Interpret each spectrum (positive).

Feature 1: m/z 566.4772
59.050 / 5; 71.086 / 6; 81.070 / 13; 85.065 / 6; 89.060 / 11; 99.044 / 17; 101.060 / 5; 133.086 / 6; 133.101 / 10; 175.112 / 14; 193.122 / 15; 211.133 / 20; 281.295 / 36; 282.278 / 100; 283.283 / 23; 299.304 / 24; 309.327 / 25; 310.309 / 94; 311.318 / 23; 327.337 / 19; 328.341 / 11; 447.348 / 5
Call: Tentative composition C34H64NO5+. This spectrum alone may not be enough to confirm it. Retention time: 398 s.

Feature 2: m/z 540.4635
55.055 / 13 C4H7+; 57.070 / 8 C4H9+; 81.070 / 8 C6H9+; 83.049 / 8 C5H7O+; 83.086 / 10 C6H11+; 85.065 / 32 C5H9O+; 89.060 / 25; 99.044 / 100 C5H7O2+; 101.060 / 42 C5H9O2+; 105.070 / 11 C8H9+; 113.060 / 34 C6H9O2+; 129.055 / 15 C6H9O3+; 133.086 / 13; 133.101 / 50 C10H13+; 147.117 / 20 C11H15+; 151.112 / 12 C10H15O+; 157.101 / 14 C12H13+; 165.127 / 11 C11H17O+; 175.112 / 63 C12H15O+; 193.122 / 81 C12H17O2+; 211.133 / 88 C12H19O3+; 447.348 / 8
Call: Tentative composition C32H62NO5+. (p = 0.58). Retention time: 398 s.

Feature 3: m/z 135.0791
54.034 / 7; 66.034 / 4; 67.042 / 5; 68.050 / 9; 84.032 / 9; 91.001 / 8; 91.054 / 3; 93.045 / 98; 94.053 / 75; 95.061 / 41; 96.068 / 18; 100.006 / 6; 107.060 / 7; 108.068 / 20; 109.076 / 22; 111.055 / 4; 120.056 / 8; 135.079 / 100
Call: Precursor loses HCN to 108.068. Fragments with one fitting formula: 107.060 C6H7N2+, 95.061 C5H7N2+, 93.045 C5H5N2+, 68.050 C4H6N+. Retention time: 399 s.

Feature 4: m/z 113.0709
54.034 / 13 C3H4N+ (loss of C2H5NO); 70.065 / 7 C4H8N+ (loss of HNCO); 71.061 / 11 C3H7N2+ (loss of C2H2O); 83.061 / 100 C4H7N2+ (loss of CH2O); 89.002 / 3; 95.060 / 5 C5H7N2+ (loss of H2O); 96.081 / 5; 113.071 / 8 C5H9N2O+ (precursor)
Call: Likely formula C5H8N2O ([M+H]+, ion C5H9N2O+). (p = 0.77). Retention time: 401 s.

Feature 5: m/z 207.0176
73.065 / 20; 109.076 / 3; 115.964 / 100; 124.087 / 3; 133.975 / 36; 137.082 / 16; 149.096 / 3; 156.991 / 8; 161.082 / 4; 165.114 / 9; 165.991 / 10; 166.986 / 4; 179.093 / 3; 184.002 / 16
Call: Likely inorganic or metal-containing ion. A better scan would help confirm this. (p = 0.78). Retention time: 404 s.

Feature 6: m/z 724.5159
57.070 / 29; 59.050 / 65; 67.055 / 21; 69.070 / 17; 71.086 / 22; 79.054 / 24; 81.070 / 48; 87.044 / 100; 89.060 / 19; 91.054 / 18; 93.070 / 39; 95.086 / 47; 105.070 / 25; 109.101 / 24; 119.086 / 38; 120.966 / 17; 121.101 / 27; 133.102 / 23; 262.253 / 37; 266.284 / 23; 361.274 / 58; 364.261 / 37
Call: Ranked ion formulas (unconfirmed): C44H70NO7+ 0.35. Fragments with one fitting formula: 133.102 C10H13+, 121.101 C9H13+, 119.086 C9H11+, 109.101 C8H13+, 105.070 C8H9+, 95.086 C7H11+, 93.070 C7H9+, 91.054 C7H7+, 89.060 C4H9O2+, 87.044 C4H7O2+, 81.070 C6H9+, 79.054 C6H7+, 71.086 C5H11+, 69.070 C5H9+, 67.055 C5H7+, 59.050 C3H7O+, 57.070 C4H9+. Retention time: 404 s.

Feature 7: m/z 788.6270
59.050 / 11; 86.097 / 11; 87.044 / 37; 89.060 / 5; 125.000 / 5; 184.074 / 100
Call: Fragments with one fitting formula: 87.044 C4H7O2+, 86.097 C5H12N+, 59.050 C3H7O+. Retention time: 404 s.

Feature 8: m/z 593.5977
89.060 / 10; 309.326 / 28 C20H41N2+; 310.310 / 100 C20H40NO+; 311.314 / 8; 327.337 / 22 C20H43N2O+
Call: Likely CCCCCCCCCCCCCCCCCC(=O)NCCNC(=O)CCCCCCCCCCCCCCCCC or a close isomer (C38H76N2O2, [M+H]+). Likely class: Fatty Acyls. (p = 0.75). Retention time: 404 s.
Chance of each structure for C38H76N2O2 [M+H]+: 0.75 CCCCCCCCCCCCCCCCCC(=O)NCCNC(=O)CCCCCCCCCCCCCCCCC; 0.25 none of these

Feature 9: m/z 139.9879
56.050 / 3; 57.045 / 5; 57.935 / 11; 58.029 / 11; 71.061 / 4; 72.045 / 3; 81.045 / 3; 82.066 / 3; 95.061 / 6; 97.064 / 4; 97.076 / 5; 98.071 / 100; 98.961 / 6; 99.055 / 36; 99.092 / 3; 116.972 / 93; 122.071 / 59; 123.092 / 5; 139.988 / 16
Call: Likely inorganic or metal-containing ion. A better scan would help confirm this. (p = 0.78). Retention time: 406 s.

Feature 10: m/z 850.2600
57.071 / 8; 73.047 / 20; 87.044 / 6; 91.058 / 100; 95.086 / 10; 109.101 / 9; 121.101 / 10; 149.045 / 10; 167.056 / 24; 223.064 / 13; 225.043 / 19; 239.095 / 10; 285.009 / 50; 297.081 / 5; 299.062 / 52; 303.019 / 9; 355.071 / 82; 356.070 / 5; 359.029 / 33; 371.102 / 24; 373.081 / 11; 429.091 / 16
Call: Likely siloxane background ion. (p = 0.95). Retention time: 406 s.

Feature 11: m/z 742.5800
57.034 / 15 C3H5O+; 59.050 / 11 C3H7O+; 67.055 / 9 C5H7+; 69.070 / 7 C5H9+; 71.086 / 7 C5H11+; 81.070 / 11 C6H9+; 83.086 / 6 C6H11+; 87.044 / 10 C4H7O2+; 89.060 / 7; 93.070 / 7 C7H9+; 95.086 / 14 C7H11+; 97.101 / 7 C7H13+; 107.086 / 7 C8H11+; 109.101 / 7 C8H13+; 121.101 / 7 C9H13+; 135.117 / 6 C10H15+; 184.074 / 14 C9H12O4+•; 262.253 / 100 C18H32N+; 263.257 / 6; 311.294 / 7 C20H39O2+; 544.508 / 10 C36H66NO2+; 601.519 / 9 C39H69O4+
Call: Probably HexCer 36:2;O3, C42H79NO9, as [M+H]+. (p = 0.83). Retention time: 407 s.

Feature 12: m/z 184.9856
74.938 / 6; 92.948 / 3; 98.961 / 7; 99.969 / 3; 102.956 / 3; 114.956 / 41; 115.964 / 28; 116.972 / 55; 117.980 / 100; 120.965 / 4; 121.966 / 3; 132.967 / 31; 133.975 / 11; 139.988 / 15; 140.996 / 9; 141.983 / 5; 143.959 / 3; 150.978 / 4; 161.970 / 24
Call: Likely inorganic or metal-containing ion. (p = 0.80). Retention time: 407 s.

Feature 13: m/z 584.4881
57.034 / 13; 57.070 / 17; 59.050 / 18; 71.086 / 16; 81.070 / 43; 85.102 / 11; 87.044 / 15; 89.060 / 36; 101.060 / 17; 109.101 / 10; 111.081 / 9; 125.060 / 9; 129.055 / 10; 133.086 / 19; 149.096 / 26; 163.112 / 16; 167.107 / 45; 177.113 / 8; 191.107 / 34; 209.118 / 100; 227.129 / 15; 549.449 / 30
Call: Precursor loses H2O + NH3 to 549.449. Fragments with one fitting formula: 133.086 C6H13O3+, 109.101 C8H13+, 101.060 C5H9O2+, 89.060 C4H9O2+, 87.044 C4H7O2+, 85.102 C6H13+, 81.070 C6H9+, 71.086 C5H11+, 59.050 C3H7O+, 57.070 C4H9+, 57.034 C3H5O+. Retention time: 411 s.

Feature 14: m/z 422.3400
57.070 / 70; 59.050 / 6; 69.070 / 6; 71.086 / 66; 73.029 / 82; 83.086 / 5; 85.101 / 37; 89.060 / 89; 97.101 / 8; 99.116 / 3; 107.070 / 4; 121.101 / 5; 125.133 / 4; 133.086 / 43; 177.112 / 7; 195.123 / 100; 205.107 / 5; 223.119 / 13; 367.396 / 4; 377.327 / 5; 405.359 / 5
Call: Fragments with one fitting formula: 97.101 C7H13+, 89.060 C4H9O2+, 85.101 C6H13+, 73.029 C3H5O2+, 71.086 C5H11+, 69.070 C5H9+, 59.050 C3H7O+, 57.070 C4H9+. Retention time: 411 s.

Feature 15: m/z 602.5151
57.070 / 6 C4H9+; 71.086 / 7 C5H11+; 81.070 / 12 C6H9+; 83.086 / 3; 89.060 / 3; 95.086 / 14 C7H11+; 109.101 / 10 C8H13+; 123.080 / 40; 123.117 / 3; 135.117 / 6 C10H15+; 141.091 / 20 C8H13O2+; 149.132 / 9 C11H17+; 151.075 / 14 C9H11O2+; 169.086 / 30 C9H13O3+; 187.097 / 100 C9H15O4+; 399.399 / 8 C29H51+
Call: Likely formula C38H64O4 ([M+NH4]+, ion C38H68NO4+). (p = 0.77). Retention time: 412 s.

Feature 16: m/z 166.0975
81.045 / 4; 83.061 / 22 C4H7N2+ (loss of C4H5NO); 84.946 / 3; 95.060 / 3; 97.076 / 3; 102.956 / 4; 107.060 / 8 C6H7N2+ (loss of C2H5NO); 109.076 / 3; 116.972 / 3; 122.071 / 52 C6H8N3+ (loss of C2H4O); 123.067 / 3; 123.075 / 3; 123.092 / 3; 124.087 / 100 C6H10N3+ (loss of C2H2O); 125.082 / 64; 125.972 / 6; 138.103 / 5 C7H12N3+ (loss of CO); 148.087 / 9 C8H10N3+ (loss of H2O); 166.098 / 28 C8H12N3O+ (precursor)
Call: Likely formula C8H11N3O ([M+H]+, ion C8H12N3O+). (p = 0.87). Retention time: 413 s.
Chance of each structure for C8H11N3O [M+H]+: 0.05 N-[(2-methylpyrimidin-4-yl)methyl]acetamide, CC(=O)NCc1ccnc(C)n1; 0.05 CC(=O)Cc1cnc(C)nc1N (in silico); 0.03 Cc1ncc(CCC=O)c(N)n1 (in silico); 0.87 none of these

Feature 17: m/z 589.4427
53.987 / 2; 57.070 / 4 C4H9+; 59.050 / 4 C3H7O+; 89.060 / 3; 93.070 / 2 C7H9+; 105.070 / 2 C8H9+; 107.086 / 2 C8H11+; 134.075 / 2; 208.996 / 2; 245.888 / 2; 282.021 / 2; 305.172 / 12 C13H25N2O6+; 305.977 / 2; 307.311 / 4 C20H39N2+; 308.292 / 16; 589.445 / 100 C31H61N2O8+ (precursor)
Call: Tentative composition C31H61N2O8+. (p = 0.51). Retention time: 413 s.

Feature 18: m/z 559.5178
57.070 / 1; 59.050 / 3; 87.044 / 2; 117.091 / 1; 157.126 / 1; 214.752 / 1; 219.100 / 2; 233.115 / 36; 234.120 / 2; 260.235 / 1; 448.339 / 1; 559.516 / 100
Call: Tentative composition C34H68N2NaO2+. Another ion of the same compound would help confirm this. Retention time: 413 s.

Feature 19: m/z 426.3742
57.070 / 4 C4H9+; 69.070 / 4 C5H9+; 81.070 / 6 C6H9+; 83.086 / 5 C6H11+; 85.029 / 6; 95.086 / 15 C7H11+; 97.101 / 4 C7H13+; 109.101 / 4 C8H13+; 119.086 / 4 C9H11+; 121.102 / 4 C9H13+; 135.117 / 11 C10H15+; 145.101 / 5 C11H13+; 147.117 / 6 C11H15+; 149.133 / 5 C11H17+; 159.117 / 35 C12H15+; 161.133 / 4 C12H17+; 173.133 / 4 C13H17+; 199.148 / 4 C15H19+; 218.155 / 4 C14H20NO+; 367.337 / 29 C27H43+ (loss of C2H5NO); 384.363 / 34 C27H46N+ (loss of C2H2O); 426.373 / 100 C29H48NO+ (precursor)
Call: Tentative composition C29H48NO+. Likely class: Steroids and steroid derivatives. (p = 0.76). Retention time: 415 s.
Chance of each structure: 0.07 CC(=O)NC1CCC2(C)C(=CC=C3C2CCC2(C)C3CCC2C(C)CCCC(C)C)C1 as [M+H]+; 0.04 CC(=O)NC1CC2C3CCC(C(C)CCCC(C)C)C3(C)CCC2C2(C)CCC(O)CC12O as [M+H-2H2O]+; 0.89 none of these

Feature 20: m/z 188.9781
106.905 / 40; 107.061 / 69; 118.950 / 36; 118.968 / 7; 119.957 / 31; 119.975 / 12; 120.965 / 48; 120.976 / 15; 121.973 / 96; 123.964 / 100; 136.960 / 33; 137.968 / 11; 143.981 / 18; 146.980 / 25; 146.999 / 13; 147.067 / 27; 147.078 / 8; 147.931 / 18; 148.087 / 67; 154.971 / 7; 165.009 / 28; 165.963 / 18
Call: Likely inorganic or metal-containing ion. (p = 0.80). Retention time: 415 s.

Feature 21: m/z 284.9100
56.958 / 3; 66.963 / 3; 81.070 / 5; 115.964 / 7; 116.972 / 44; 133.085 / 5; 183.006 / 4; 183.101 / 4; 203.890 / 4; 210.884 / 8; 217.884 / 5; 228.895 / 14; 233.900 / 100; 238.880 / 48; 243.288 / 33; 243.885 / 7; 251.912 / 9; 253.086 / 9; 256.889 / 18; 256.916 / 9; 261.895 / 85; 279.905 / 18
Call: Likely inorganic or metal-containing ion. (p = 0.80). Retention time: 416 s.

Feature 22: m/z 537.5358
281.295 / 30 C18H37N2+; 282.279 / 100 C18H36NO+; 283.283 / 6; 299.305 / 23 C18H39N2O+; 537.536 / 6 C34H69N2O2+ (precursor)
Call: [M+H]+ of C34H68N2O2; a weak lead is N-[2-(hexadecanoylamino)ethyl]hexadecanamide, CCCCCCCCCCCCCCCC(=O)NCCNC(=O)CCCCCCCCCCCCCCC or something close to it. Likely class: Fatty Acyls. (p = 0.68). Retention time: 419 s.
Chance of each structure for C34H68N2O2 [M+H]+: 0.68 N-[2-(hexadecanoylamino)ethyl]hexadecanamide, CCCCCCCCCCCCCCCC(=O)NCCNC(=O)CCCCCCCCCCCCCCC; 0.32 none of these

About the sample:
Sample origin: Homo sapiens
MS platform: Q Exactive
Preparation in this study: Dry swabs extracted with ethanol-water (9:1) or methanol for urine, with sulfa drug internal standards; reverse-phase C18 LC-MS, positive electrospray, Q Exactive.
Sample: material: vagina; clinical group: healthy; extract: ethanol-water (9:1); method: C18 positive ESI, Q Exactive
Study: Amerindians UrbanizationGradient
